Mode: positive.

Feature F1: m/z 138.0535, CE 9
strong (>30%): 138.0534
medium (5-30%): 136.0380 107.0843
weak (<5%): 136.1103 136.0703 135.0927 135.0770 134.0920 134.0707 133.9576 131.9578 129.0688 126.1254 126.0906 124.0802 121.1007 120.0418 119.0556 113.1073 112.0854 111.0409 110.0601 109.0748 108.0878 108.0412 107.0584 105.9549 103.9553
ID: Composition C7H8NO2+; not identified further. Retention 1.2 min.

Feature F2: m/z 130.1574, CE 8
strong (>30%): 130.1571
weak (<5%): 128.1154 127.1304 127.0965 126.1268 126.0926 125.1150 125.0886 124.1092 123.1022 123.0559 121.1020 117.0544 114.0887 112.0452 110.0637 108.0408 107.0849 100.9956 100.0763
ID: No formula scored well. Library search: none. Retention 1.3 min.

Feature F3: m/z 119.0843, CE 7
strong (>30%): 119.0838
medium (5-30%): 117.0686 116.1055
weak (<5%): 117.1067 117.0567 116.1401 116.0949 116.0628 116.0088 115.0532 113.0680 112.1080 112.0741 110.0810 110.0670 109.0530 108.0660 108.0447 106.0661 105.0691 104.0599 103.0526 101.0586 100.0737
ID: Composition C9H11+; not identified further. A better scan would help confirm this. Retention 1.3 min.

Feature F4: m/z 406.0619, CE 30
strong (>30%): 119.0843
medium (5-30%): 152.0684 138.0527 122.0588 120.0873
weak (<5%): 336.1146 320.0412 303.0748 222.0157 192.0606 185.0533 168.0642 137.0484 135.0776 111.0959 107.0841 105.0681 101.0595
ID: Likely Pantoprazole, COc1ccnc(CS(=O)c2nc3cc(OC(F)F)ccc3[nH]2)c1OC (C16H15F2N3O4S, [M+Na]+). Likely class: Benzimidazoles. Another ion of the same compound would help confirm this. Retention 1.3 min.
Fragment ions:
- m/z 119.0843 C9H11+
- m/z 122.0588 C7H8NO+
- m/z 152.0684 C8H10NO2+ (*Cc1nccc(OC)c1OC)

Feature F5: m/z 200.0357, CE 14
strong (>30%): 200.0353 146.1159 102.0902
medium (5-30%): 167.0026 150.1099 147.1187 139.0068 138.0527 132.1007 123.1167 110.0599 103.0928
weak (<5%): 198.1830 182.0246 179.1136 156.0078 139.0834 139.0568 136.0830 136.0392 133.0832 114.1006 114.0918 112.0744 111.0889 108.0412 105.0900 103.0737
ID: Composition C8H10NO3S+; not identified further. A better scan would help confirm this. Some main peaks are unassigned, so the spectrum may be mixed. Retention 1.3 min.

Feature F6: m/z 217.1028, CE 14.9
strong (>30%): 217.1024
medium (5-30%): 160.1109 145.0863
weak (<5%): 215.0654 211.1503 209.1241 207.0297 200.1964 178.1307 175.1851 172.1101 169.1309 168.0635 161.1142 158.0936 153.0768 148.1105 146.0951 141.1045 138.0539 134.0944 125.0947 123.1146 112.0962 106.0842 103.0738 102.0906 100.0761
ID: No formula scored well. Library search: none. Retention 1.4 min.

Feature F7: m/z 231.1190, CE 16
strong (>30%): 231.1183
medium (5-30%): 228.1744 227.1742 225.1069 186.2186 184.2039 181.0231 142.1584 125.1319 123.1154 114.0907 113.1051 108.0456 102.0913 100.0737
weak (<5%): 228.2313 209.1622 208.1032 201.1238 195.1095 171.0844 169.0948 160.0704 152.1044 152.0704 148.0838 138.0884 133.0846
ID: No formula scored well. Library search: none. Retention 1.4 min.

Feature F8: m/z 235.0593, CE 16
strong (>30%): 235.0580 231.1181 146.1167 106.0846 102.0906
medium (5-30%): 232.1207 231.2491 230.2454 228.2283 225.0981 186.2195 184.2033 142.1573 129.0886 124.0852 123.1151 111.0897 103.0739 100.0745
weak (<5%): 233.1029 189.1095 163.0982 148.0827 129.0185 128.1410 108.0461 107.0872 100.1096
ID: By mass alone: 124.0852 C6H10N3+, 106.0846 C4H12NO2+. No formula scored well. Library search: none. Retention 1.4 min.

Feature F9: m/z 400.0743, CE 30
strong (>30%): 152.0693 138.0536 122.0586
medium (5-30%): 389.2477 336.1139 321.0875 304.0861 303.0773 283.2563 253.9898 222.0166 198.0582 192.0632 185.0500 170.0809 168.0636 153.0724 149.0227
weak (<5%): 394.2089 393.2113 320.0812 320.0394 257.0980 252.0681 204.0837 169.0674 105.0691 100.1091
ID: Tentatively COc1ccnc(CS(=O)(=O)c2nc3ccc(OC(F)F)cc3[nH]2)c1OC or a related isomer (C16H15F2N3O5S, [M+H]+). Retention 1.4 min.
Fragment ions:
- m/z 105.0691 C8H9+
- m/z 122.0586 C7H8NO+
- m/z 138.0536 C7H8NO2+
- m/z 152.0693 C8H10NO2+
- m/z 304.0861 C15H12F2N3O2+
- m/z 336.1139 C16H16F2N3O3+
Possible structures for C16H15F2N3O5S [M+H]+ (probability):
- COc1ccnc(CS(=O)(=O)c2nc3ccc(OC(F)F)cc3[nH]2)c1OC: 0.44
- not listed: 0.56

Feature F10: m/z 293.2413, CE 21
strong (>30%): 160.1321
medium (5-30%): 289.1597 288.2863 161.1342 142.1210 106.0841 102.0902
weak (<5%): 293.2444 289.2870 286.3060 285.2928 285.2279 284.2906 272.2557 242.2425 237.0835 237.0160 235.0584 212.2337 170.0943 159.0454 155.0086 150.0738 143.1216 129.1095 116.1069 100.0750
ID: Tentatively Edetol, CC(O)CN(CCN(CC(C)O)CC(C)O)CC(C)O (C14H32N2O4, [M+H]+). A better scan would help confirm this. Retention 1.4 min.
Fragment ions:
- m/z 102.0902 C5H12NO+
- m/z 142.1210 C8H16NO+
- m/z 160.1321 C8H18NO2+
- m/z 293.2444 C14H33N2O4+ (precursor)
Possible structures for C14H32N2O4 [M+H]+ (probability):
- Edetol, CC(O)CN(CCN(CC(C)O)CC(C)O)CC(C)O: 0.54
- not listed: 0.46

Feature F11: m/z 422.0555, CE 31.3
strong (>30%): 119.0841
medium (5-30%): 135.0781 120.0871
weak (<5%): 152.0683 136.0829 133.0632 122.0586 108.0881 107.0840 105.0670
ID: Likely COc1ccnc(CS(=O)(=O)c2nc3ccc(OC(F)F)cc3[nH]2)c1OC (C16H15F2N3O5S, [M+Na]+). Likely class: Benzimidazoles. Another ion of the same compound would help confirm this. Retention 1.4 min.
Fragment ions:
- m/z 107.0840 C8H11+
- m/z 119.0841 C9H11+

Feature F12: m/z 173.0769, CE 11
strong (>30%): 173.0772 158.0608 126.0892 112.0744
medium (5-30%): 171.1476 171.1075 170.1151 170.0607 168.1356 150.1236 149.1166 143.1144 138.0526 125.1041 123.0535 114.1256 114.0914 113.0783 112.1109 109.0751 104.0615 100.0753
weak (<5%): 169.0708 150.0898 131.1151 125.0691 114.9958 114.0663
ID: By mass alone: 109.0751 C6H9N2+. No formula scored well. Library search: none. Retention 1.4 min.

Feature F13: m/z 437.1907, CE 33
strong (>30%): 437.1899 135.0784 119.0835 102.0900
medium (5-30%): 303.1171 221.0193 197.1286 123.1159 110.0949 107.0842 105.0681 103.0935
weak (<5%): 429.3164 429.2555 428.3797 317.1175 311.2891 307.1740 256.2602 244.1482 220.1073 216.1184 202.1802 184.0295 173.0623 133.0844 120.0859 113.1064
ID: Best ion formula, uncertain: C24H30NaO6+. Retention 1.4 min.

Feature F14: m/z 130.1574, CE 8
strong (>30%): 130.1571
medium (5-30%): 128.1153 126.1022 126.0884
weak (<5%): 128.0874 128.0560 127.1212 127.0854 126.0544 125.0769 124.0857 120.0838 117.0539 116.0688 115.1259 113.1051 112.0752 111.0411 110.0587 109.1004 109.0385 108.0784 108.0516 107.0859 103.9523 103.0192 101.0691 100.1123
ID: No formula scored well. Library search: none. Retention 1.5 min.

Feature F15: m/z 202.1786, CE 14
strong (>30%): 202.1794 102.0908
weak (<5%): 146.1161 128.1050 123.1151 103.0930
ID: Likely 4-Hydroxy-1-(2-hydroxyethyl)-2,2,6,6-tetramethylpiperidine, CC1(C)CC(O)CC(C)(C)N1CCO (C11H23NO2, [M+H]+). Likely class: Piperidines. Retention 1.5 min.
Fragment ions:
- m/z 102.0908 C5H12NO+
- m/z 123.1151 C9H15+
- m/z 146.1161 C7H16NO2+
- m/z 202.1794 C11H24NO2+ (precursor)
Possible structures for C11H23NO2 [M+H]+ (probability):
- 4-Hydroxy-1-(2-hydroxyethyl)-2,2,6,6-tetramethylpiperidine, CC1(C)CC(O)CC(C)(C)N1CCO: 0.71
- 1-(2-hydroxyethyl)-2,2,5,6-tetramethylpiperidin-4-ol, CC1C(O)CC(C)(C)N(CCO)C1C: 0.03
- not listed: 0.26

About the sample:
Organism: Homo sapiens
MS platform: Agilent 6550 QTOF
Clinical group: unexplained infertility
Method: HILIC positive mode
Material: follicular fluid
Sample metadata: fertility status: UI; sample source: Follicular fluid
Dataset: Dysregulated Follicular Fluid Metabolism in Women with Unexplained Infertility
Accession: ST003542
